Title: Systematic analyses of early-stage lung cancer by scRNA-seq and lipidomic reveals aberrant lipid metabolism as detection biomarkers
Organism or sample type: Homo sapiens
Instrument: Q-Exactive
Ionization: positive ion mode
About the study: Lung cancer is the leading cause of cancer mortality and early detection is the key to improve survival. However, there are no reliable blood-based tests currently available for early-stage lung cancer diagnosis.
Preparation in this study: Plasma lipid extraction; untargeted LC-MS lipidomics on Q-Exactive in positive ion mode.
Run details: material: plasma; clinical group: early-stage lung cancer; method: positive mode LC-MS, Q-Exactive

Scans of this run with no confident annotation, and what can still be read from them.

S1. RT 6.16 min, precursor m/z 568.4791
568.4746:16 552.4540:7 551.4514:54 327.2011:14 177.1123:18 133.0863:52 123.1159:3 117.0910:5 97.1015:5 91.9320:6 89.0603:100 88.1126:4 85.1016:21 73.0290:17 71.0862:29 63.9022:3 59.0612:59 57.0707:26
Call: Tentatively CCCCCCCCCCCCCCCCOCCOCCOCCOCCOCCOCCOCCO or a related isomer (C30H62O8, [M+NH4]+). Confidence 0.61.
Chance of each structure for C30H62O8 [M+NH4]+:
  CCCCCCCCCCCCCCCCOCCOCCOCCOCCOCCOCCOCCO: 0.61
  none of these: 0.39
Peaks:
  m/z 57.0707 C4H9+
  m/z 71.0862 C5H11+
  m/z 73.0290 C3H5O2+
  m/z 85.1016 C6H13+
  m/z 97.1015 C7H13+
  m/z 117.0910 C6H13O2+
  m/z 327.2011 C14H31O8+
  m/z 551.4514 C30H63O8+ loss of NH3
  m/z 568.4746 C30H66NO8+ (precursor)

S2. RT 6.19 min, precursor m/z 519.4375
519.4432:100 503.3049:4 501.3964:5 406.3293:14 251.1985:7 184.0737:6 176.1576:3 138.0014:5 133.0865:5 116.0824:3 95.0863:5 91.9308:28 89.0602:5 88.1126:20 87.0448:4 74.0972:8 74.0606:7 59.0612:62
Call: Ion formula C31H60NaO4+; adduct and structure open. Another ion of the same compound would help confirm this.

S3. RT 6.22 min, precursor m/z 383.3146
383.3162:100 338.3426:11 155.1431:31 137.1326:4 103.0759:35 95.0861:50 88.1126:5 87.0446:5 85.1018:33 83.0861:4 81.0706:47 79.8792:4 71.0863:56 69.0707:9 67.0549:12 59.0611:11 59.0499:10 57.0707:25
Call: Tentative composition C23H43O4+.
Peaks:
  m/z 57.0707 C4H9+
  m/z 59.0499 C3H7O+
  m/z 67.0549 C5H7+
  m/z 69.0707 C5H9+
  m/z 71.0863 C5H11+
  m/z 81.0706 C6H9+
  m/z 83.0861 C6H11+
  m/z 85.1018 C6H13+
  m/z 87.0446 C4H7O2+
  m/z 95.0861 C7H11+
  m/z 103.0759 C5H11O2+
  m/z 137.1326 C10H17+
  m/z 155.1431 C10H19O+
  m/z 383.3162 C23H43O4+ (precursor)
